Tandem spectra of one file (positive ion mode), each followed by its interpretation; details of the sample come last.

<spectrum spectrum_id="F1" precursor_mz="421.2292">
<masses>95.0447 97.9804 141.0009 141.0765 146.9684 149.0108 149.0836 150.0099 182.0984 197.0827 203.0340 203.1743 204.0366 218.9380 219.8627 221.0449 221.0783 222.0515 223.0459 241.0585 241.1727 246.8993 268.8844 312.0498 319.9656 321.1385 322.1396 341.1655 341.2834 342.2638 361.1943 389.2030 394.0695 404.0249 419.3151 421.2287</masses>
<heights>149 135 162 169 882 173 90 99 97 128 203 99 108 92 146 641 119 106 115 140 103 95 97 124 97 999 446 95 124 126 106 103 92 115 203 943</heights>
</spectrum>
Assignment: Precursor loses CH4O to 389.2030. RT 7.1 min.

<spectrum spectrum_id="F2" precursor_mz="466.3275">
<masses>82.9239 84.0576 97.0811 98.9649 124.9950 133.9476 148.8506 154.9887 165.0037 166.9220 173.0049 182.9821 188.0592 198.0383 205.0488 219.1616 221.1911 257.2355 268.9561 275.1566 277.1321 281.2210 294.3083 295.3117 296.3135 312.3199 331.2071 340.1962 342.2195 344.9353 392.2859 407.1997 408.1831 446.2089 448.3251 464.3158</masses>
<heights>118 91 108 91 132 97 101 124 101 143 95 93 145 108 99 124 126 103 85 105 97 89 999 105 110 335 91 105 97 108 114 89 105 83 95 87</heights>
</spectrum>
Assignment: Ion formula C23H49NO6P+; adduct and structure open. A better scan would help confirm this. RT 7.5 min.

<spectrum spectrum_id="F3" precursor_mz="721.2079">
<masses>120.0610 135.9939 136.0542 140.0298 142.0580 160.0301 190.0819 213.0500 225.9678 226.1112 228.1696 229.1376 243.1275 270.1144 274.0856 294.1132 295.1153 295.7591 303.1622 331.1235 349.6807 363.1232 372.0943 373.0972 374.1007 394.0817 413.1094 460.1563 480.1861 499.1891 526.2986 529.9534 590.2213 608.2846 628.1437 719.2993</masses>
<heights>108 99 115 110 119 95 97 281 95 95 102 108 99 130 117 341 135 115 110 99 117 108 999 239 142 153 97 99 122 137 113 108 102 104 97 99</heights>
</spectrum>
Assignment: Tentative composition C32H38N6NaO8S2+. A better scan would help confirm this. RT 3.7 min.
Chance of each structure for C32H38N6O8S2 [M+Na]+: CC1(C)SC(C(NC(=O)C(N)c2ccccc2)C(=O)NC(C(=O)NC2C(=O)N3C2SC(C)(C)C3C(=O)O)c2ccccc2)NC1C(=O)O, p=0.24; none of these, p=0.76
Peak formulas, by exact mass: 135.9939 = C3H3N3NaS+; 136.0542 = C3H10N3OS+; 142.0580 = C3H9N3NaO2+; 190.0819 = C6H12N3O4+; 243.1275 = C10H19N4OS+

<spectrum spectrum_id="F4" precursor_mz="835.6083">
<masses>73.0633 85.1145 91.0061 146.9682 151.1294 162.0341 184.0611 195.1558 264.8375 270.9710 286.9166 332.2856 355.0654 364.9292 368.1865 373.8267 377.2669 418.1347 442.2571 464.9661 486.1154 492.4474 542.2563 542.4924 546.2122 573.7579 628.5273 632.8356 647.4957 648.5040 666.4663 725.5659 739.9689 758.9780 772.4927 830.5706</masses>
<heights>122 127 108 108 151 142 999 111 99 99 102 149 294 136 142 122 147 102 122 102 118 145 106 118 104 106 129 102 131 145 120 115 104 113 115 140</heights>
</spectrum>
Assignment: Tentative composition C48H85NO8P+. What was isolated is the M+1 isotope of that ion. RT 8.1 min.

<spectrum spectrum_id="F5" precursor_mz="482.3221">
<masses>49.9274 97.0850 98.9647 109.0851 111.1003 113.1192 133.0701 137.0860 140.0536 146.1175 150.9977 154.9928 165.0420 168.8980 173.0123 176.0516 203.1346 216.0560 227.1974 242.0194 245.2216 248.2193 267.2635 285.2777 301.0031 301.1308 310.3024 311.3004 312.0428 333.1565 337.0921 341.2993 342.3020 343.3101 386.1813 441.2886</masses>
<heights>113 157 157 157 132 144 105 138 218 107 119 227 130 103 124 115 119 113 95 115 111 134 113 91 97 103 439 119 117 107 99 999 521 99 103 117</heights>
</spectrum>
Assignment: Tentative composition C23H49NO7P+. Another ion of the same compound would help confirm this. RT 7.4 min.

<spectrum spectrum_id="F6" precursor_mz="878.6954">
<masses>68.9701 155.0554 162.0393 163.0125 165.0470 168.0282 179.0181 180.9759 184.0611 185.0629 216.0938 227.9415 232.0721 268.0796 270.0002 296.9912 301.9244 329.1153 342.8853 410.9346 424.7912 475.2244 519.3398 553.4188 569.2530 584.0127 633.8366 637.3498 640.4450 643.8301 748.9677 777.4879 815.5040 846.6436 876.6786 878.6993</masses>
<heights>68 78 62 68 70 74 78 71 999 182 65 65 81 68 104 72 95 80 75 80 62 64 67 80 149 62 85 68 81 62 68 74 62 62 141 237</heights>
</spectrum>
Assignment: A weak lead: PC O-44:5, C52H96NO7P, [M+H]+. A better scan would help confirm this. RT 8.0 min.
Peak formulas, by exact mass: 168.0282 = C7H6NO4+; 184.0611 = C8H10NO4+; 232.0721 = C9H15NO4P+; 553.4188 = C29H62O7P+; 878.6993 = C52H97NO7P+ (precursor)

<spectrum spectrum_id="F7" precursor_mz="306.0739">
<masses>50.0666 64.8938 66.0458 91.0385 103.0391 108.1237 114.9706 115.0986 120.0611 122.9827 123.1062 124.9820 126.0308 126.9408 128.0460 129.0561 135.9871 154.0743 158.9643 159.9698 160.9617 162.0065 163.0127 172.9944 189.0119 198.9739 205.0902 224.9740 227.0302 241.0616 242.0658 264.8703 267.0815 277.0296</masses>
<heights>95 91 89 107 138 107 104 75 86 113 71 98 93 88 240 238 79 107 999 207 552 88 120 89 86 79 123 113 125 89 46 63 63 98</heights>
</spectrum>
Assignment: No annotation. RT 5.1 min.

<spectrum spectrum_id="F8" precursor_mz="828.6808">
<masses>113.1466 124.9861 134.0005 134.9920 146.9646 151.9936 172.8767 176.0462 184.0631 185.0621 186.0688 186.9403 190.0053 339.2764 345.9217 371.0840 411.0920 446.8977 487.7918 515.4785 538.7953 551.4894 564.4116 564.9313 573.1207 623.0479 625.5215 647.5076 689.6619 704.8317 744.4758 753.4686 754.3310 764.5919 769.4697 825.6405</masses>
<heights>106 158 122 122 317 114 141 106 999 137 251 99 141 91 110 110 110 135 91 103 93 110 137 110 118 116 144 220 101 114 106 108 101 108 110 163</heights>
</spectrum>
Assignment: Tentative composition C48H95NO7P+. A better scan would help confirm this. RT 7.9 min.

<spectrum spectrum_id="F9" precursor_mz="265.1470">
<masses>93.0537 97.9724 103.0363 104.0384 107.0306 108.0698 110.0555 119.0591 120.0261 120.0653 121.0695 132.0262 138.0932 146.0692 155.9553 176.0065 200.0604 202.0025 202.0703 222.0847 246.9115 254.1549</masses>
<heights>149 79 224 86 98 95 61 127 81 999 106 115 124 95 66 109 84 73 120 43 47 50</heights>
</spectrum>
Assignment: No annotation. RT 2.9 min.

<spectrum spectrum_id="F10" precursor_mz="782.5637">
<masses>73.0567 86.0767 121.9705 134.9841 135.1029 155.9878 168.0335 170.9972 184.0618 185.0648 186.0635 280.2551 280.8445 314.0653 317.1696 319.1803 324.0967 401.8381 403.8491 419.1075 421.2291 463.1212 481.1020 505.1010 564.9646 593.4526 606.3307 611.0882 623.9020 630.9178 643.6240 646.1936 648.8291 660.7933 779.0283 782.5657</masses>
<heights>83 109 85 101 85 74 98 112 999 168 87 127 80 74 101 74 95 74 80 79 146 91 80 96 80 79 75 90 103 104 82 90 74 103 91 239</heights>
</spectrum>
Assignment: Tentative composition C44H81NO8P+. A better scan would help confirm this. RT 7.1 min.

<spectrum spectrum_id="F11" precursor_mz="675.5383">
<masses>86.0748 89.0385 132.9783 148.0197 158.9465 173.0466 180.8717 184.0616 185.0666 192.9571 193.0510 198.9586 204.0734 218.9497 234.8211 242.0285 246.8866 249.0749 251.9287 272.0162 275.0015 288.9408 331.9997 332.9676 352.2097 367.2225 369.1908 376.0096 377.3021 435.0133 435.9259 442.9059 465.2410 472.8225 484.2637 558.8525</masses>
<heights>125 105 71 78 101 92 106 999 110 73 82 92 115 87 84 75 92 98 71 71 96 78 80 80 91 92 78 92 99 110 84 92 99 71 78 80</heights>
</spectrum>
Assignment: Tentative composition C37H76N2O6P+. A better scan would help confirm this. RT 7.8 min.

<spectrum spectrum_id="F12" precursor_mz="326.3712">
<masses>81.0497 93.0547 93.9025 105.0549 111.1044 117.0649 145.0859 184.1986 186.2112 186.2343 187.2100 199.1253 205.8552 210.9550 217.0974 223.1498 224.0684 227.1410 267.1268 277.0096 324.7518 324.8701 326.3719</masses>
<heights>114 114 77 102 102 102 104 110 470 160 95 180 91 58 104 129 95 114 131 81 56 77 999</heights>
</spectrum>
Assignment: No annotation. RT 7.6 min.

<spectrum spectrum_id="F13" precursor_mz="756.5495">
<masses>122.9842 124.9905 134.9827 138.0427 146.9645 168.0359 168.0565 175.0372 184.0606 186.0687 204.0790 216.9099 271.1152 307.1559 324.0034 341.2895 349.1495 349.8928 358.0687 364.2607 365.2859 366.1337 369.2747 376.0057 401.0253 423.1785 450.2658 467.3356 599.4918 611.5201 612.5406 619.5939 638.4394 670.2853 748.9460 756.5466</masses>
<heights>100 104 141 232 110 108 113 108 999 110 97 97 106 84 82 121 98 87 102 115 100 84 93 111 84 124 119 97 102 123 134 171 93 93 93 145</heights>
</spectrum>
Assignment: A weak lead: PC 34:3, C42H78NO8P, [M+H]+. A better scan would help confirm this. RT 7.9 min.
Peak formulas, by exact mass: 122.9842 = C2H4O4P+; 175.0372 = C3H12O6P+; 184.0606 = C8H10NO4+; 204.0790 = C8H15NO3P+; 365.2859 = C26H37O+; 369.2747 = C18H42O5P+; 756.5466 = C42H79NO8P+ (precursor)

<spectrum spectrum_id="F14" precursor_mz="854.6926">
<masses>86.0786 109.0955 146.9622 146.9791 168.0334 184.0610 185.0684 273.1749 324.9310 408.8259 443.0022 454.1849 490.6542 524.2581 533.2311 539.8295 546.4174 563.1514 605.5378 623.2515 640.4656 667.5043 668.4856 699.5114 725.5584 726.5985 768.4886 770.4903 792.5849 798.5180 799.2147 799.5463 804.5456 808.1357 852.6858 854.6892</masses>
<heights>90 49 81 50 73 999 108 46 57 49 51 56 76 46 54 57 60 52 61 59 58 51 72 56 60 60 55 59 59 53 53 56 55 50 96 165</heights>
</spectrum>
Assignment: Tentative composition C50H97NO7P+. A better scan would help confirm this. RT 8.2 min.
Peak formulas, by exact mass: 184.0610 = C8H10NO4+; 185.0684 = C8H11NO4+•; 640.4656 = C36H67NO6P+; 667.5043 = C39H72O6P+

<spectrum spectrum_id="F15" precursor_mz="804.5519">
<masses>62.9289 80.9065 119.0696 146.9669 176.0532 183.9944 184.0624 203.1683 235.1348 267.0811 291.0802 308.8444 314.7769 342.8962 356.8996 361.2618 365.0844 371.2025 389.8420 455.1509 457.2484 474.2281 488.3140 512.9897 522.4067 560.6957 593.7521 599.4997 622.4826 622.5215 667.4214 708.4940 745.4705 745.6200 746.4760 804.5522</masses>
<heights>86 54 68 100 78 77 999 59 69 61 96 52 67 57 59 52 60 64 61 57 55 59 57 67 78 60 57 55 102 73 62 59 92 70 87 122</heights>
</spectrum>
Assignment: Tentative composition C44H80NNaO8P+. Class: Glycerophospholipids. RT 7.6 min.
Peak formulas, by exact mass: 119.0696 = C5H11O3+; 176.0532 = C4H11NNaO5+; 267.0811 = C20H11O+; 457.2484 = C25H39NaO4P+; 474.2281 = C22H37NO8P+; 746.4760 = C40H70NNaO8P+ loss of C4H10; 804.5522 = C44H80NNaO8P+ (precursor)

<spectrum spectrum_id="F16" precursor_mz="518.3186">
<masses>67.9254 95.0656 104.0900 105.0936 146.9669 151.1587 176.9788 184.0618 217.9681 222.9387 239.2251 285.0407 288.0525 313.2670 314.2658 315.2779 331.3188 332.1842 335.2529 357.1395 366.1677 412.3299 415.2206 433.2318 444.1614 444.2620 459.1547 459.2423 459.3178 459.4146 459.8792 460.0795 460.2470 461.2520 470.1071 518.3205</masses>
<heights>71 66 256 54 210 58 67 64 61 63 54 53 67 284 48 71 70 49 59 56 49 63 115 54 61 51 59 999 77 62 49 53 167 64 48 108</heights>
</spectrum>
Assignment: Tentative composition C24H50NNaO7P+. A better scan would help confirm this. Some main peaks are unassigned, so the spectrum may be mixed. RT 6.8 min.

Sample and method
Organism or sample type: Homo sapiens
Instrument: maXis
Method: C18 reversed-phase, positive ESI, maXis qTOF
Material: sputum
Study: Cross Sectional CF Sputum Samples
